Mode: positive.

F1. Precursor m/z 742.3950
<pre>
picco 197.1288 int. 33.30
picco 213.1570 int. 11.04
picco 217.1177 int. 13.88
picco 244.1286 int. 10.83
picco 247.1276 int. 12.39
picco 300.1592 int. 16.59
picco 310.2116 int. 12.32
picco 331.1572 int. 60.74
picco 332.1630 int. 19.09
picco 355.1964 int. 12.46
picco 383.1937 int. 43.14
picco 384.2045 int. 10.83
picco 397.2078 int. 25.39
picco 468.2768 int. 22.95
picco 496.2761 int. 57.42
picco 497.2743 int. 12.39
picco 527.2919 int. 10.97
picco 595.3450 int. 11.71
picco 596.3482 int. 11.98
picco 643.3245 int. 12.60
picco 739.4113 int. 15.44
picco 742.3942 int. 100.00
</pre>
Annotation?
Tentatively CCC(C)C(NC(=O)C(CCC(=O)O)NC(=O)CNC(=O)C1CCCN1C(=O)C(N)C(C)C)C(=O)NC(C(=O)NC(CCC(=O)O)C(=O)O)C(C)C or a related isomer (C33H55N7O12, [M+H]+). This scan alone may not settle the call. (p = 0.55). Retention time: 3.0 min.
Peak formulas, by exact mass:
- 197.1288: C10H17N2O2+
- 742.3942: C33H56N7O12+ (precursor)
Ranked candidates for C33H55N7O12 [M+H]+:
- CCC(C)C(NC(=O)C(CCC(=O)O)NC(=O)CNC(=O)C1CCCN1C(=O)C(N)C(C)C)C(=O)NC(C(=O)NC(CCC(=O)O)C(=O)O)C(C)C 0.55
- CC(C)CC(NC(=O)C(CCC(=O)O)NC(=O)CNC(=O)C1CCCN1C(=O)C(N)C(C)C)C(=O)NC(C(=O)NC(CCC(=O)O)C(=O)O)C(C)C (in silico) 0.03
- none of these 0.42

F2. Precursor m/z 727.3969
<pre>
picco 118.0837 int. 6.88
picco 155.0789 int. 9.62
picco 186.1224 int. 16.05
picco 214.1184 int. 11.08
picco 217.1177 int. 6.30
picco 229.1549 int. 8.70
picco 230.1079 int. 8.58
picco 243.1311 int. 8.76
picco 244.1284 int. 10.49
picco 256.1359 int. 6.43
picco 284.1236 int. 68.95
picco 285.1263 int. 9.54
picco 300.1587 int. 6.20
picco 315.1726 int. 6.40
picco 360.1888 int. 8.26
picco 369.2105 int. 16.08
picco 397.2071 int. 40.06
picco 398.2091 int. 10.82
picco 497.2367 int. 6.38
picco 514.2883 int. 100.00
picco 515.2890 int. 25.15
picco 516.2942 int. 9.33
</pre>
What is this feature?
Ion formula probably C32H55N8O11+. (p = 0.88). Retention time: 3.2 min.
Peak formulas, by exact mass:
- 186.1224: C8H16N3O2+
- 214.1184: C9H16N3O3+
- 229.1549: C11H21N2O3+

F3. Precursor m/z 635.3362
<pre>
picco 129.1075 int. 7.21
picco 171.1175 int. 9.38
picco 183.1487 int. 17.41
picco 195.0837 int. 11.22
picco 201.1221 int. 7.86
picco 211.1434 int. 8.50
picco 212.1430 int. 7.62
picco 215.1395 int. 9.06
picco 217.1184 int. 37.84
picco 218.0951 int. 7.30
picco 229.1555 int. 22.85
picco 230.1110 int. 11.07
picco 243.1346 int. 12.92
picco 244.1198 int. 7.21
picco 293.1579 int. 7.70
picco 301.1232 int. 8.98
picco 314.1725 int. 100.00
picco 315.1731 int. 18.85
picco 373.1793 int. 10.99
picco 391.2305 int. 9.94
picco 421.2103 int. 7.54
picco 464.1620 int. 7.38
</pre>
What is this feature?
Ion formula probably C30H47N6O9+. This scan alone may not settle the call. (p = 0.66). Retention time: 3.2 min.
Peak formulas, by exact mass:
- 171.1175: C13H15+
- 183.1487: C10H19N2O+
- 201.1221: C9H17N2O3+
- 211.1434: C11H19N2O2+
- 212.1430: C15H18N+
- 215.1395: C10H19N2O3+
- 218.0951: C16H12N+
- 229.1555: C11H21N2O3+
- 421.2103: C20H29N4O6+
- 464.1620: C21H26N3O9+

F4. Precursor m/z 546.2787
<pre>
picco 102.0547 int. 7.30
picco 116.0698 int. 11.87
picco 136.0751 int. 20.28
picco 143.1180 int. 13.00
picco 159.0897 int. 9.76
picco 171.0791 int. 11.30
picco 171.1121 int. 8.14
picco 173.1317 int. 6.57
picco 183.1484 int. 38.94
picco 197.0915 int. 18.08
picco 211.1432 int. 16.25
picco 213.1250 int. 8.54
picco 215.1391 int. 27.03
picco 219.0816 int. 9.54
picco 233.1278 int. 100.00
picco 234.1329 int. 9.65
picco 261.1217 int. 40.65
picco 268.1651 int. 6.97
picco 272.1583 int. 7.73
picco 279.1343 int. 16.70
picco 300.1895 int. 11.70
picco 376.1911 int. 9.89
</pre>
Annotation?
By mass alone: 116.0698 C5H10NO2+, 102.0547 C4H8NO2+. No confident formula. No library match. Retention time: 3.0 min.

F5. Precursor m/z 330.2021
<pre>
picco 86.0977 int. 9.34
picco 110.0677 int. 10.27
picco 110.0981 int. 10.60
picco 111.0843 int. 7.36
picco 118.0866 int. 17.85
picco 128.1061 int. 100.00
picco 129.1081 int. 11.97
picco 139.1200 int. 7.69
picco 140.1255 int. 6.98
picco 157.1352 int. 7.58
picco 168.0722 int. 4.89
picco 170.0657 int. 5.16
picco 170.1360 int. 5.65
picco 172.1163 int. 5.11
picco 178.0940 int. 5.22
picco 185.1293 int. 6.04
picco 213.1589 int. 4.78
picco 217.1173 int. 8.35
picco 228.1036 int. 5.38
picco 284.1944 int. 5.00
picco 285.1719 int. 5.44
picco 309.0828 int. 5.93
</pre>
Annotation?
By mass alone: 157.1352 C8H17N2O+, 118.0866 C5H12NO2+, 110.0981 C7H12N+, 86.0977 C5H12N+. Formula candidates: C15H28N3O5+ 0.26. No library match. Retention time: 3.1 min.

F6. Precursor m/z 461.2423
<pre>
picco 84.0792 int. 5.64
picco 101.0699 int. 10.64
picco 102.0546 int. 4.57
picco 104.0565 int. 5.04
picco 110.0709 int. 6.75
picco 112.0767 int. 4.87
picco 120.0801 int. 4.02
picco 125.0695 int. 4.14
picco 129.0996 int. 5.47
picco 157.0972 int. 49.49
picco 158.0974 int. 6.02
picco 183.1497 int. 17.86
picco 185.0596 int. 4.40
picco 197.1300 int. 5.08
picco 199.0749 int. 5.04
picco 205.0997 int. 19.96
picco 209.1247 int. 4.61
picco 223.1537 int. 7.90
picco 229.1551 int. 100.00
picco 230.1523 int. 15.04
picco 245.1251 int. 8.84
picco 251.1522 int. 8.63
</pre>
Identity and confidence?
C20H37N4O6S+; most likely C20H36N4O6S as [M+H]+. No structure assigned. Class: Carboxylic acids and derivatives. This scan alone may not settle the call. (p = 0.89). Retention time: 3.1 min.
Peak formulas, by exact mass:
- 84.0792: C5H10N+
- 101.0699: C4H9N2O+
- 102.0546: C4H8NO2+
- 110.0709: C5H8N3+
- 112.0767: C6H10NO+
- 120.0801: C8H10N+
- 125.0695: C6H9N2O+
- 157.0972: C7H13N2O2+
- 158.0974: C11H12N+
- 183.1497: C10H19N2O+
- 197.1300: C10H17N2O2+
- 209.1247: C6H17N4O4+
- 229.1551: C11H21N2O3+
- 245.1251: C9H17N4O4+
Ranked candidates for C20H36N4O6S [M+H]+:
- CCC(C)C(NC(=O)C1CCCN1C(=O)C(CCSC)NC(=O)C(N)C(C)O)C(=O)O (in silico) 0.09
- CSCCC(NC(=O)C(N)C(C)O)C(=O)N1CCCC1C(=O)NC(CC(C)C)C(=O)O (in silico) 0.04
- none of these 0.87

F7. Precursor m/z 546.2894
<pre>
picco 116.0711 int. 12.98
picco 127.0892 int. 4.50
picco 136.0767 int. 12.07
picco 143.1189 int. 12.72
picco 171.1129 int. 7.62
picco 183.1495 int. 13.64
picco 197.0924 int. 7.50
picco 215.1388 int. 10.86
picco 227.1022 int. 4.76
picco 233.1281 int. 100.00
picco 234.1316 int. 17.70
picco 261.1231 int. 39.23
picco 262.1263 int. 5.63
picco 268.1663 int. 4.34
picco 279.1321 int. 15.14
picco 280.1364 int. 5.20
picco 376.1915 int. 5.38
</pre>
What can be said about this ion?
Tentatively CC(N)C(=O)NC(C(=O)N1CCCC1C(=O)NC(Cc1ccc(O)cc1)C(=O)N1CCCC1C(=O)O)C(C)C or a related isomer (C27H39N5O7, [M+H]+). Class: Polypeptides. This scan alone may not settle the call. (p = 0.54). Retention time: 3.0 min.
Peak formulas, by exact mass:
- 116.0711: C5H10NO2+
- 136.0767: C8H10NO+
- 143.1189: C7H15N2O+
- 171.1129: C8H15N2O2+
- 183.1495: C10H19N2O+
- 197.0924: C9H13N2O3+
- 215.1388: C10H19N2O3+
- 227.1022: C10H15N2O4+
- 233.1281: C13H17N2O2+
- 261.1231: C14H17N2O3+
- 376.1915: C24H26NO3+
Ranked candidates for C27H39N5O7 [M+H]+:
- CC(N)C(=O)NC(C(=O)N1CCCC1C(=O)NC(Cc1ccc(O)cc1)C(=O)N1CCCC1C(=O)O)C(C)C 0.54
- none of these 0.46

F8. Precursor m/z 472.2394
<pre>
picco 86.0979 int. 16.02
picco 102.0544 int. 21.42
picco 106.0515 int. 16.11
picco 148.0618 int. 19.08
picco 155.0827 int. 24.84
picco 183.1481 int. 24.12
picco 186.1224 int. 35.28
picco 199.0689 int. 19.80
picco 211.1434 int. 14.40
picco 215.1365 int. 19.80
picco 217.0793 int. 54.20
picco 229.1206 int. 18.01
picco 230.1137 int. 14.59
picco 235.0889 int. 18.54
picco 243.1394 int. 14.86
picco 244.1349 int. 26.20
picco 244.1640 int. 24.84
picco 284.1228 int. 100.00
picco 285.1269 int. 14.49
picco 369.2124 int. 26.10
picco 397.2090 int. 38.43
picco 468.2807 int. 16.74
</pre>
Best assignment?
Mass differences fit C2H5NO2 to 397.2090. By mass alone: 102.0544 C4H8NO2+, 86.0979 C5H12N+. Often a marker: 86.0979 (leucine or isoleucine immonium); isomers are possible. No confident formula. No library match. Retention time: 3.0 min.

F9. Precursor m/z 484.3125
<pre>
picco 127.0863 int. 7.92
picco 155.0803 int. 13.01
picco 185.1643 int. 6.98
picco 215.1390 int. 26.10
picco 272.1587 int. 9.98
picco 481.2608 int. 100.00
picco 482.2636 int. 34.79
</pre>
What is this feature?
C23H42N5O6+; most likely C23H41N5O6 as [M+H]+. No structure assigned. Much of the strong signal is not assigned to this ion. Retention time: 3.1 min.

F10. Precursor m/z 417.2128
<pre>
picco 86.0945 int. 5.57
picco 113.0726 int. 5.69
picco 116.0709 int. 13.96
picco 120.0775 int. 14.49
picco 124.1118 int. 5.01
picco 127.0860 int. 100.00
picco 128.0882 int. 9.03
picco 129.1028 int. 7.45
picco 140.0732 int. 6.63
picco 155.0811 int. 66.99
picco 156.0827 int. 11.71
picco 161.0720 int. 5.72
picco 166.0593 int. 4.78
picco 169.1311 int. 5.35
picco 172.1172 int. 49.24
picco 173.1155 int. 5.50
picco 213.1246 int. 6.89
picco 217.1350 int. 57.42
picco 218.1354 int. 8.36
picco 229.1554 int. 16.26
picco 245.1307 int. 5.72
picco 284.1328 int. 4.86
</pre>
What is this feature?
C21H29N4O5+; most likely C21H28N4O5 as [M+H]+. No structure assigned. Class: Polypeptides. This scan alone may not settle the call. (p = 0.92). Retention time: 3.1 min.
Peak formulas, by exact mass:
- 86.0945: C5H12N+
- 113.0726: C5H9N2O+
- 116.0709: C5H10NO2+
- 120.0775: C3H10N3O2+
- 124.1118: C8H14N+
- 127.0860: C6H11N2O+
- 129.1028: C6H13N2O+
- 155.0811: C7H11N2O2+
- 161.0720: C9H9N2O+
- 166.0593: C7H8N3O2+
- 213.1246: C10H17N2O3+
- 217.1350: C13H17N2O+
- 229.1554: C11H21N2O3+
Ranked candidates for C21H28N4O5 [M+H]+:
- NCC(=O)N1CCCC1C(=O)NC(Cc1ccccc1)C(=O)N1CCCC1C(=O)O (in silico) 0.16
- none of these 0.84

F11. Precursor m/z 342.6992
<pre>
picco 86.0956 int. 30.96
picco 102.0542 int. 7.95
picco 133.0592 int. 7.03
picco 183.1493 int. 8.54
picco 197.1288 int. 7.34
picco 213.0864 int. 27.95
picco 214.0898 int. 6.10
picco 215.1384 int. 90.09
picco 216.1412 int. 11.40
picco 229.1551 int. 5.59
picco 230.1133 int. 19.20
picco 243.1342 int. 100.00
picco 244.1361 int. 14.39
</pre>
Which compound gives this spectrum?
By mass alone: 102.0542 C4H8NO2+, 86.0956 C5H12N+. Often a marker: 86.0956 (leucine or isoleucine immonium); isomers are possible. No confident formula. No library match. Retention time: 3.2 min.

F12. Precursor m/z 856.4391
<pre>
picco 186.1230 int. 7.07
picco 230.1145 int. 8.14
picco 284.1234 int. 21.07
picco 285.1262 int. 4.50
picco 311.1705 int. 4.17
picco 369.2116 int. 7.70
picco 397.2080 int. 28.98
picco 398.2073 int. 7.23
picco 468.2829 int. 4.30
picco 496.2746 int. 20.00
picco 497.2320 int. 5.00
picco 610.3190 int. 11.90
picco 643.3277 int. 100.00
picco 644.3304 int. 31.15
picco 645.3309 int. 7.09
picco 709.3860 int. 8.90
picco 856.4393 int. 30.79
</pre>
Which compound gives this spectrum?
C37H62N9O14+; most likely C37H61N9O14 as [M+H]+. No structure assigned. Class: Carboxylic acids and derivatives. (p = 0.84). Retention time: 3.1 min.
Ranked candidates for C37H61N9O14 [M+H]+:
- CCC(C)C(NC(=O)C(CCC(=O)O)NC(=O)CNC(=O)C1CCCN1C(=O)C(NC(=O)C(N)CC(N)=O)C(C)C)C(=O)NC(C(=O)NC(CCC(=O)O)C(=O)O)C(C)C (in silico) 0.07
- CC(C)CC(NC(=O)C(CCC(=O)O)NC(=O)CNC(=O)C1CCCN1C(=O)C(NC(=O)C(N)CC(N)=O)C(C)C)C(=O)NC(C(=O)NC(CCC(=O)O)C(=O)O)C(C)C (in silico) 0.04
- none of these 0.89

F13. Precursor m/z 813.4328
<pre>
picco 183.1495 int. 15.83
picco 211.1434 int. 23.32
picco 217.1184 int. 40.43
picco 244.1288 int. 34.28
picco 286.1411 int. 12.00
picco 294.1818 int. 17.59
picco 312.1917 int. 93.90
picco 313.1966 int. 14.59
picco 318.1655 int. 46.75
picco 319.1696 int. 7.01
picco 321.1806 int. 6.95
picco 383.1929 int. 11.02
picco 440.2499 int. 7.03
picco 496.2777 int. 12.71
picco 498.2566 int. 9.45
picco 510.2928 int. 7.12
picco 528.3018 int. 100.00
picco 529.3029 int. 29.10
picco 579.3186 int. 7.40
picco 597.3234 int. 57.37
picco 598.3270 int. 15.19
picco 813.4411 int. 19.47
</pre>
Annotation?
C36H61N8O13+; most likely C36H60N8O13 as [M+H]+. No structure assigned. (p = 0.81). Retention time: 3.0 min.
Peak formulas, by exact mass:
- 183.1495: C10H19N2O+
- 813.4411: C36H61N8O13+ (precursor)

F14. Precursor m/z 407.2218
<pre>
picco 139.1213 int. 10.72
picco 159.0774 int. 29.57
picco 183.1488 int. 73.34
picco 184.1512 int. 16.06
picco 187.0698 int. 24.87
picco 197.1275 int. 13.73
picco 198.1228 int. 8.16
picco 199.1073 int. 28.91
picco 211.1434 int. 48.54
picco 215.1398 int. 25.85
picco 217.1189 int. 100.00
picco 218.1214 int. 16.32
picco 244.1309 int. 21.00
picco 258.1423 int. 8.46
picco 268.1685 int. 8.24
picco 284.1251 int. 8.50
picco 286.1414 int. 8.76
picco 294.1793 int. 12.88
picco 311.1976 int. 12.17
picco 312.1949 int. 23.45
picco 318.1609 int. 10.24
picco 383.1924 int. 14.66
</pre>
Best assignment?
Ion formula probably C18H32N4NaO5+. This ion alone may not settle the call. (p = 0.52). Retention time: 3.0 min.

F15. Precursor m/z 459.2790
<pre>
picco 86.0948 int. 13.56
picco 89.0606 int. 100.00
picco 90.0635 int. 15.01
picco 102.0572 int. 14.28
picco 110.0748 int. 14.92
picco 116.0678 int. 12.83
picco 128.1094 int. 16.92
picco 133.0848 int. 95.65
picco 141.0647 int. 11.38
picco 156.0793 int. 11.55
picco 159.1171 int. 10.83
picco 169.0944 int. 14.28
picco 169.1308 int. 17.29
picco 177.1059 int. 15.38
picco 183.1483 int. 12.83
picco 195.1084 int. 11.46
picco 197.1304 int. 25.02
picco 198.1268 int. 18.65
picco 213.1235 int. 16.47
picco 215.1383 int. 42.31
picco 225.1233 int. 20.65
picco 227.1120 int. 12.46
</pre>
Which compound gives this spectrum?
By mass alone: 89.0606 C4H9O2+, 86.0948 C5H12N+. Often a marker: 89.0606 (polyethylene glycol unit); isomers are possible. No confident formula. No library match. Retention time: 3.1 min.

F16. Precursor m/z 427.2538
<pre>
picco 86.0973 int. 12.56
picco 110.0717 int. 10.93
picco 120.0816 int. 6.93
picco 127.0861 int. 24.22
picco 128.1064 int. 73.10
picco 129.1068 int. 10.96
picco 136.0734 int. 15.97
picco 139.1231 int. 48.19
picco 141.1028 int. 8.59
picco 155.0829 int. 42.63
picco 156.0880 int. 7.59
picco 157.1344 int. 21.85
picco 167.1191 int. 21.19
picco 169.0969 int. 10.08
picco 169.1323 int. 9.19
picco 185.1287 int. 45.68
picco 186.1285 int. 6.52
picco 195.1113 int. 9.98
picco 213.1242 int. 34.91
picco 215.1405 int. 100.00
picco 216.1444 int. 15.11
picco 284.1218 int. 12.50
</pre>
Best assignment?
By mass alone: 86.0973 C5H12N+. No confident formula. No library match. Retention time: 3.0 min.

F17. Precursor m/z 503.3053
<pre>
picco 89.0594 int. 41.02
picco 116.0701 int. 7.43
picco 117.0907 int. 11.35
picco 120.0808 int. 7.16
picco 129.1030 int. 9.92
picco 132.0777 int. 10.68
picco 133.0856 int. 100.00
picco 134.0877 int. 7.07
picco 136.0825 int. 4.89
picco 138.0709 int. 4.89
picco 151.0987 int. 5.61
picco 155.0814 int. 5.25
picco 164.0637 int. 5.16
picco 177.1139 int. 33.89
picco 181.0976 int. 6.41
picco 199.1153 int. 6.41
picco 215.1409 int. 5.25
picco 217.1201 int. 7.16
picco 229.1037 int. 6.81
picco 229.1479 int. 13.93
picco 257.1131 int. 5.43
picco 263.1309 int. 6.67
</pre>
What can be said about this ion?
[M+H]+ of C22H46O12, probably undecaethylene glycol, OCCOCCOCCOCCOCCOCCOCCOCCOCCOCCOCCO. Class: Organooxygen compounds. (p = 0.85). Retention time: 3.2 min.
Peak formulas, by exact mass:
- 89.0594: C4H9O2+
- 117.0907: C6H13O2+
- 133.0856: C6H13O3+
- 177.1139: C8H17O4+
- 215.1409: C15H19O+
- 217.1201: C14H17O2+
- 229.1037: C18H13+
Ranked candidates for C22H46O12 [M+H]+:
- undecaethylene glycol, OCCOCCOCCOCCOCCOCCOCCOCCOCCOCCOCCO 0.85
- none of these 0.15

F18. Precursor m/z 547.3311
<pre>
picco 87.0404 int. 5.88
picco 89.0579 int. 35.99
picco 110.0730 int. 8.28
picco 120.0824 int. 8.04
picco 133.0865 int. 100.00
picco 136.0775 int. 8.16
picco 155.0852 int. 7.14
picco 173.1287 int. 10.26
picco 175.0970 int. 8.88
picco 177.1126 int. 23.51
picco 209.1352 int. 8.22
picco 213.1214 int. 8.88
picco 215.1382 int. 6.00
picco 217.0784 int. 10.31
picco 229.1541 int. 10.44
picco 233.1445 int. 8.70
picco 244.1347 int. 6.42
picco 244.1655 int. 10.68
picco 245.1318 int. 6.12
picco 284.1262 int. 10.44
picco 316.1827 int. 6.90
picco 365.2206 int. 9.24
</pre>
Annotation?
[M+H]+ of C24H50O13, probably dodecaethylene glycol, OCCOCCOCCOCCOCCOCCOCCOCCOCCOCCOCCOCCO. Class: Organooxygen compounds. (p = 0.82). Retention time: 3.3 min.
Peak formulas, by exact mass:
- 89.0579: C4H9O2+
- 133.0865: C6H13O3+
- 155.0852: C12H11+
- 175.0970: C8H15O4+
- 177.1126: C8H17O4+
- 245.1318: C19H17+
Ranked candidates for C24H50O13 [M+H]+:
- dodecaethylene glycol, OCCOCCOCCOCCOCCOCCOCCOCCOCCOCCOCCOCCO 0.82
- OCCOCCOCCOCCOCCOCCCCOCCOCCOCCOCCOCCOO 0.07
- COC(COCCOCCOCCOCCOCCOCCOCCOCCOCCOCCO)OC 0.03
- none of these 0.08

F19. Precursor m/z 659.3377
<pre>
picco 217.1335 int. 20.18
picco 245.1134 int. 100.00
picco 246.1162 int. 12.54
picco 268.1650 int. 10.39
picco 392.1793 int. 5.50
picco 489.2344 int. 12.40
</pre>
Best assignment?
Likely CC(NC(=O)C(N)C(C)C)C(=O)N1CCCC1C(=O)NC(Cc1ccccc1)C(=O)N1CCCC1C(=O)NC(CCC(=O)O)C(=O)O or a close isomer (C32H46N6O9, [M+H]+). Class: Carboxylic acids and derivatives. (p = 0.80). Retention time: 3.2 min.
Peak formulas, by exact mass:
- 217.1335: C13H17N2O+
- 268.1650: C13H22N3O3+
Ranked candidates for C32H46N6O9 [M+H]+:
- CC(NC(=O)C(N)C(C)C)C(=O)N1CCCC1C(=O)NC(Cc1ccccc1)C(=O)N1CCCC1C(=O)NC(CCC(=O)O)C(=O)O 0.80
- none of these 0.20

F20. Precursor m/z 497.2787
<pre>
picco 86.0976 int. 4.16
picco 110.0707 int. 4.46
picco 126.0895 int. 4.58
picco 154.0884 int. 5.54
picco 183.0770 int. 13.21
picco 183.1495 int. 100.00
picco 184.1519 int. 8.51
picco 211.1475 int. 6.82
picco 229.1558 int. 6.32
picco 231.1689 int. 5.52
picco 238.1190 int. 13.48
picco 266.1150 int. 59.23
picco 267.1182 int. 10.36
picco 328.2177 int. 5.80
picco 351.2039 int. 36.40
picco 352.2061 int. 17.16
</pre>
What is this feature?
C23H38N5O7+; most likely C23H37N5O7 as [M+H]+. No structure assigned. Class: Polypeptides. The selected precursor is its M+1 isotope peak. (p = 0.89). Retention time: 3.3 min.

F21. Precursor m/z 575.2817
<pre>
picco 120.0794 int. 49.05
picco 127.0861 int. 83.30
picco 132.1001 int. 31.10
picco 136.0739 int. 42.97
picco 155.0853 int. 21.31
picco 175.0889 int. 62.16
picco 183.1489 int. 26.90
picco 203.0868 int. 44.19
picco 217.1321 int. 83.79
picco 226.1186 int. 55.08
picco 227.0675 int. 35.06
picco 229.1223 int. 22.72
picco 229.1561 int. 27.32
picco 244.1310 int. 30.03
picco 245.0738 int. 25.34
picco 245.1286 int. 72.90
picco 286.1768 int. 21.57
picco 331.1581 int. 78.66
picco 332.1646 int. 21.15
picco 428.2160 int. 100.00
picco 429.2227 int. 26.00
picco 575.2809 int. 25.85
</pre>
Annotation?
Tentatively NC(=O)CCC(NC(=O)C1CCCN1C(=O)C1CCCN1C(=O)C(N)Cc1ccccc1)C(=O)NC(CO)C(=O)O or a related isomer (C27H38N6O8, [M+H]+). Class: Polypeptides. (p = 0.51). Retention time: 3.0 min.
Peak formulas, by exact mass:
- 120.0794: C8H10N+
- 127.0861: C6H11N2O+
- 155.0853: C12H11+
- 183.1489: C10H19N2O+
- 226.1186: C10H16N3O3+
- 229.1223: C15H17O2+
- 245.1286: C14H17N2O2+
- 332.1646: C22H22NO2+
- 575.2809: C27H39N6O8+ (precursor)
Ranked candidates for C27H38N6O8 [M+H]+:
- NC(=O)CCC(NC(=O)C1CCCN1C(=O)C1CCCN1C(=O)C(N)Cc1ccccc1)C(=O)NC(CO)C(=O)O 0.35
- CC(NC(=O)CNC(=O)C1CCCN1C(=O)C1CCCN1C(=O)C(N)Cc1ccccc1)C(=O)NC(CO)C(=O)O (in silico) 0.05
- none of these 0.60

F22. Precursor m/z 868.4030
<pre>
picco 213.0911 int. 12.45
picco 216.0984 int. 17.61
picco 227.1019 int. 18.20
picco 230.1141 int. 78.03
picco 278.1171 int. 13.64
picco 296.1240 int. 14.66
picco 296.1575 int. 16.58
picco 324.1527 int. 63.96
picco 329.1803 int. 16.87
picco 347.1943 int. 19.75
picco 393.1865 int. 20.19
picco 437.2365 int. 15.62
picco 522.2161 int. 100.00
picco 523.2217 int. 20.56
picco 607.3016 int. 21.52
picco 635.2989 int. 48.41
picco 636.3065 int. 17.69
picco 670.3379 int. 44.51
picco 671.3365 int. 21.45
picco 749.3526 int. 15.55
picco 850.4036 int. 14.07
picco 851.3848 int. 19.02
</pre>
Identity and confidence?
Ion formula probably C37H58N9O15+. (p = 0.79). Retention time: 3.0 min.
Peak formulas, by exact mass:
- 213.0911: C14H13O2+
- 850.4036: C37H56N9O14+ (H2O lost)
- 851.3848: C37H55N8O15+ (NH3 lost)

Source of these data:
Mass spectrometer: maXis
Treatment: Leucochoic acid
Setting: bioreactor
Time: 12 h
Project: Bile Acid Bioreactor Samples
